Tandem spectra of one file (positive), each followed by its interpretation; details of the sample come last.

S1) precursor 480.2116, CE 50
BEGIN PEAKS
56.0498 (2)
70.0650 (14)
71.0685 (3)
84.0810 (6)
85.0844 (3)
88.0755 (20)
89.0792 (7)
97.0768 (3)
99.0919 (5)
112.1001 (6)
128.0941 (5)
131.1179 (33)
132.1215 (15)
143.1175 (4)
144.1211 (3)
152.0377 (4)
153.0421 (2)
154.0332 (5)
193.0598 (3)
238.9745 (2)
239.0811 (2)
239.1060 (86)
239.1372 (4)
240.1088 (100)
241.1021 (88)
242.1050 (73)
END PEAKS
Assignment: Fragments with one fitting formula: 131.1179 C6H15N2O+, 88.0755 C4H10NO+, 84.0810 C5H10N+, 70.0650 C4H8N+. The spectrum may be mixed. Observed at 9.7 min.

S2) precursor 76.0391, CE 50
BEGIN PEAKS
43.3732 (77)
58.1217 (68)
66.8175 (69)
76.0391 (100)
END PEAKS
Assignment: Tentative composition C2H6NO2+. This scan alone may not settle the call. Some main peaks are unassigned, so the spectrum may be mixed. Observed at 9.6 min.

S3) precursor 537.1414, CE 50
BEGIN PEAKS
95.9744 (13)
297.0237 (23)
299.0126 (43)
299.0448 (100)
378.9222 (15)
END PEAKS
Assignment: Tentative composition C16H35KN4NaO8S2+. Another ion of the same compound would help confirm this. Observed at 9.6 min.
Peak assignments: m/z 299.0448 C5H16N4NaO5S2+ | m/z 299.0126 C6H16KN2O5S2+

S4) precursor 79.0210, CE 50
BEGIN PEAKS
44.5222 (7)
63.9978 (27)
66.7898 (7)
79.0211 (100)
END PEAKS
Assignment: [M+H]+ of C2H6OS, probably Dimethyl sulfoxide, C[S+](C)[O-]. This scan alone may not settle the call. Observed at 9.6 min.
Ranked candidates for C2H6OS [M+H]+: Dimethyl sulfoxide, C[S+](C)[O-] (0.84) | something else (0.16)

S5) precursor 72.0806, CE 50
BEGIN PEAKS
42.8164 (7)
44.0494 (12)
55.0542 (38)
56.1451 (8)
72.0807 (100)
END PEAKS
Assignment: Likely formula C4H9N ([M+H]+, ion C4H10N+). Observed at 9.6 min.
Ranked candidates: Pyrrolidine, C1CCNC1 as [M+H]+ (0.22) | 1-aminobutan-2-ol, CCC(O)CN as [M+H-H2O]+ (0.03) | something else (0.75)
Peak assignments: m/z 72.0807 C4H10N+ (precursor) | m/z 55.0542 C4H7+ loss of NH3 | m/z 44.0494 C2H6N+ loss of C2H4

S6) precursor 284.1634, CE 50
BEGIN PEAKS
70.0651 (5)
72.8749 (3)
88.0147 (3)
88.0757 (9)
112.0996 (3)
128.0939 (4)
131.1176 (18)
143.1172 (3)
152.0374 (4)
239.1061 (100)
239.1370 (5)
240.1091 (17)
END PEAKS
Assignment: Precursor loses C2H7N to 239.1061. Formula candidates: C10H26N3O4S+ (score 0.81, explains 69%); C18H22NO2+ (score 0.16, explains 42%). Top candidate: [M+H]+ of C10H25N3O4S. Under C10H26N3O4S+: main product ions: 239.1061 C8H19N2O4S+, 152.0374 C4H10NO3S+, 131.1176 C6H15N2O+, 88.0757 C4H10NO+, 70.0651 C4H8N+. Observed at 9.7 min.

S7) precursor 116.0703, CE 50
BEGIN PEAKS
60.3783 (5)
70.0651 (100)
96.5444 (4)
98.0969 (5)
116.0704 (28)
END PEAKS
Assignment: Likely Proline, O=C(O)C1CCCN1 or a close isomer (C5H9NO2, [M+H]+). Class: Carboxylic acids and derivatives. Observed at 9.7 min.
Ranked candidates for C5H9NO2 [M+H]+: Proline, O=C(O)C1CCCN1 (0.40) | something else (0.60)
Peak assignments: m/z 116.0704 C5H10NO2+ (precursor) | m/z 70.0651 C4H8N+ loss of CH2O2

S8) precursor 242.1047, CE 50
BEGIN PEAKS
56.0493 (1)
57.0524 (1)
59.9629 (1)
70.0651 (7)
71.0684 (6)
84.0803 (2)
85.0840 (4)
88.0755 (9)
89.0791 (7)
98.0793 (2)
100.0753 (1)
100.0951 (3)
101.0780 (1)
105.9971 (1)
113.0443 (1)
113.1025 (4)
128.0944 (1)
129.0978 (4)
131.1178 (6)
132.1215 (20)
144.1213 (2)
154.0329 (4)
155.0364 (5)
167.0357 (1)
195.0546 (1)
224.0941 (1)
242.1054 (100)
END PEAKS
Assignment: Fragments with one fitting formula: 100.0753 C5H10NO+, 88.0755 C4H10NO+, 84.0803 C5H10N+, 70.0651 C4H8N+, 56.0493 C3H6N+. Often a marker: 70.0651 (proline immonium); isomers are possible. Observed at 9.7 min.

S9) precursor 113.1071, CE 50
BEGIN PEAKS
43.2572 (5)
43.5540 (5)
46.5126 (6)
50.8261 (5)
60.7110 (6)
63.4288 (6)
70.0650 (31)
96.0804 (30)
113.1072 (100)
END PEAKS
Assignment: The ion is C6H13N2+. Observed at 9.6 min.
Ranked candidates for C6H12N2 [M+H]+: 2,4,5-trimethyl-2,3-dihydro-1H-imidazole, CC1=C(C)NC(C)N1 (0.06) | 5,6-dimethyl-1,2,3,6-tetrahydropyrazine, CC1=NCCNC1C (0.06) | 1,2,3,6,7,8-hexahydro-1,4-diazocine, C1=NCCNCCC1 (0.06) | 1-[(2R)-pyrrolidin-2-yl]ethanimine, CC(=N)C1CCCN1 (0.03) | something else (0.79)
Peak assignments: m/z 113.1072 C6H13N2+ (precursor) | m/z 96.0804 C6H10N+ loss of NH3 | m/z 70.0650 C4H8N+ loss of C2H5N

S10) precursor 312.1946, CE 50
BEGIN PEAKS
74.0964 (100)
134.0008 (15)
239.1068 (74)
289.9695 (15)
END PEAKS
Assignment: Tentative composition C20H26NO2+. This scan alone may not settle the call. Observed at 9.6 min.
Ranked candidates for C20H25NO2 [M+H]+: 4-(diethylamino)-2,2-diphenylbutanoic acid, CCN(CC)CCC(C(=O)O)(c1ccccc1)c1ccccc1 (0.12) | something else (0.88)
Peak assignments: m/z 239.1068 C16H15O2+ loss of C4H11N | m/z 74.0964 C4H12N+

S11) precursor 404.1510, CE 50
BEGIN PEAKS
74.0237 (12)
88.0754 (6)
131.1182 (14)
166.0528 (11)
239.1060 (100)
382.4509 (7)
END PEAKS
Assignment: Fragments with one fitting formula: 131.1182 C6H15N2O+, 88.0754 C4H10NO+, 74.0237 C2H4NO2+. Formula candidates: C15H27N5O4PS+ (score 0.09, explains 90%). Observed at 9.6 min.

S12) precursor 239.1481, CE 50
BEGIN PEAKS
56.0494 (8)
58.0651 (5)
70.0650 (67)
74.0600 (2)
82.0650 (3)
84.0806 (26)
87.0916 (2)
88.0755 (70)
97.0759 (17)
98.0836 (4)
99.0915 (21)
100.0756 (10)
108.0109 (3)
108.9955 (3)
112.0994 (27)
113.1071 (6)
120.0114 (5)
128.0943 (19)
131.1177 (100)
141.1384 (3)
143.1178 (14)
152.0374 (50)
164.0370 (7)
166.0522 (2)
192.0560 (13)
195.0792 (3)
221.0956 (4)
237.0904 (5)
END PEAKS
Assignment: Fragments with one fitting formula: 143.1178 C7H15N2O+, 131.1177 C6H15N2O+, 113.1071 C6H13N2+, 100.0756 C5H10NO+, 99.0915 C5H11N2+, 97.0759 C5H9N2+, 88.0755 C4H10NO+, 84.0806 C5H10N+, 70.0650 C4H8N+, 56.0494 C3H6N+. Often a marker: 84.0806 (lysine or pipecolate immonium), 70.0650 (proline immonium); isomers are possible. The spectrum may be mixed. Observed at 9.6 min.

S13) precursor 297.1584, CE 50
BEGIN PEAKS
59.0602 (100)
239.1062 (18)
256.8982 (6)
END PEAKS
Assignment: Tentative composition C18H21N2O2+. This scan alone may not settle the call. Observed at 9.6 min.
Peak assignments: m/z 239.1062 C16H15O2+ loss of C2H6N2 | m/z 59.0602 C2H7N2+

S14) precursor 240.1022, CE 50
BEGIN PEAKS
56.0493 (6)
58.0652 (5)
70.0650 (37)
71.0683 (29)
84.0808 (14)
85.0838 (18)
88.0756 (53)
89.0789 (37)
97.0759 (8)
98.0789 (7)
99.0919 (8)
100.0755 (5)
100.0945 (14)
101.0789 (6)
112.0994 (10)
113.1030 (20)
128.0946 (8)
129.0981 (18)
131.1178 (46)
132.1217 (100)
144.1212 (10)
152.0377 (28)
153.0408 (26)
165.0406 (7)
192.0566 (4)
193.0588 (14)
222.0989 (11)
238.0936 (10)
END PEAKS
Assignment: Fragments with one fitting formula: 131.1178 C6H15N2O+, 100.0755 C5H10NO+, 99.0919 C5H11N2+, 97.0759 C5H9N2+, 88.0756 C4H10NO+, 84.0808 C5H10N+, 70.0650 C4H8N+, 56.0493 C3H6N+. Often a marker: 70.0650 (proline immonium); isomers are possible. The spectrum may be mixed. Observed at 9.7 min.

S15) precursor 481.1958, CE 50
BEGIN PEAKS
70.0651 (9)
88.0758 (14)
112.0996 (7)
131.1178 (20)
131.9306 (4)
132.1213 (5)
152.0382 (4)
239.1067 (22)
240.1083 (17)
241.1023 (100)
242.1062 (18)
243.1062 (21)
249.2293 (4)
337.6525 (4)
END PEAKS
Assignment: Possibly a dimer of the ion at 241.1023. Fragments with one fitting formula: 131.1178 C6H15N2O+, 88.0758 C4H10NO+, 70.0651 C4H8N+. The spectrum may be mixed. Observed at 9.7 min.

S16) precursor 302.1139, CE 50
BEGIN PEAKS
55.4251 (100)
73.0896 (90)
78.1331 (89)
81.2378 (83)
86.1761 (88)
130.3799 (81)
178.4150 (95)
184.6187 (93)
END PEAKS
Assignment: The ion is C10H21N3NaO4S+. Another ion of the same compound would help confirm this. Some main peaks are unassigned, so the spectrum may be mixed. Observed at 9.6 min.

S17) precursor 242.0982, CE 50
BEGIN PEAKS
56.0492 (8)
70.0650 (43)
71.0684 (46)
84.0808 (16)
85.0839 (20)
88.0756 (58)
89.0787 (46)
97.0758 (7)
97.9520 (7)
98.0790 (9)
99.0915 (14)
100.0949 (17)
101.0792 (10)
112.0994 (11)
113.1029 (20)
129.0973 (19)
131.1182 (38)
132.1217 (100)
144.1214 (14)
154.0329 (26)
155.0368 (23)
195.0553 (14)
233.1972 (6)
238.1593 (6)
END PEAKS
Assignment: Fragments with one fitting formula: 88.0756 C4H10NO+, 84.0808 C5H10N+, 70.0650 C4H8N+, 56.0492 C3H6N+. Often a marker: 84.0808 (lysine or pipecolate immonium), 70.0650 (proline immonium); isomers are possible. The spectrum may be mixed. Observed at 9.7 min.

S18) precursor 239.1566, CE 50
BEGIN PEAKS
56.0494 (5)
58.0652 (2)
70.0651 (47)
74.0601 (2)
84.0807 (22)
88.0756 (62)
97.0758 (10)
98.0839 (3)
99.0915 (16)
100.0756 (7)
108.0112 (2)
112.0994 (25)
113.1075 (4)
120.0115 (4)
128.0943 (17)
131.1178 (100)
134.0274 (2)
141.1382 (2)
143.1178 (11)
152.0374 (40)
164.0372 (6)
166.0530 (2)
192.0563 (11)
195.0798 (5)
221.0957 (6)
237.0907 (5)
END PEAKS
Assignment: Fragments with one fitting formula: 99.0915 C5H11N2+, 97.0758 C5H9N2+, 84.0807 C5H10N+, 70.0651 C4H8N+, 56.0494 C3H6N+. Often a marker: 84.0807 (lysine or pipecolate immonium), 70.0651 (proline immonium); isomers are possible. The spectrum may be mixed. Observed at 9.7 min.

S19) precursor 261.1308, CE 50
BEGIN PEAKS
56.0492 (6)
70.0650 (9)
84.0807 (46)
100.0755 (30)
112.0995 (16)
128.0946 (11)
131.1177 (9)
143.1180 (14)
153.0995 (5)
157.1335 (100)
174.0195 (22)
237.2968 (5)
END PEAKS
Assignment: Fragments with one fitting formula: 157.1335 C8H17N2O+, 143.1180 C7H15N2O+, 131.1177 C6H15N2O+, 100.0755 C5H10NO+, 84.0807 C5H10N+, 70.0650 C4H8N+, 56.0492 C3H6N+. Often a marker: 84.0807 (lysine or pipecolate immonium); isomers are possible. Observed at 9.7 min.

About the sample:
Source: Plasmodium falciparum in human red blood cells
MS platform: Thermo Orbitrap Exploris 240
Material: red blood cells
Dose: 41 µM
Strain: PfD7-GFP
Health: infected
Time: 12 h
Sample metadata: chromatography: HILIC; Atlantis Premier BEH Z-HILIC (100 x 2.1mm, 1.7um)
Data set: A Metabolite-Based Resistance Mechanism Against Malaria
